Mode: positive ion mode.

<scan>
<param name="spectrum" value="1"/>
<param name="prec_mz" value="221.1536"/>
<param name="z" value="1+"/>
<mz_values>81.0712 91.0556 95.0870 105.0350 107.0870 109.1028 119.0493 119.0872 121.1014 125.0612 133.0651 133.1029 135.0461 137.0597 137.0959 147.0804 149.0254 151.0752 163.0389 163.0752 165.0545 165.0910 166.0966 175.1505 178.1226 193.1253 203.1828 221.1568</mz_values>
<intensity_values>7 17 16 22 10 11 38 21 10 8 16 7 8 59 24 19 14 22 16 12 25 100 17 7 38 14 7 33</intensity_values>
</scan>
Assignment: Precursor loses C4H8 to 165.0910. Assigned ions: 165.0910 C10H13O2+, 137.0597 C8H9O2+. C14H21O2+; most likely C14H20O2 as [M+H]+. No structure assigned. RT 312 s.

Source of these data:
Listed for the study as a whole: Homo sapiens, environmental samples
Mass spectrometer: Orbitrap (Q-Exactive)
Study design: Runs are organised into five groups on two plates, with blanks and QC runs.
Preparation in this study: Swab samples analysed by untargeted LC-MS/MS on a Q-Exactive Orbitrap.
Material: swab
MassIVE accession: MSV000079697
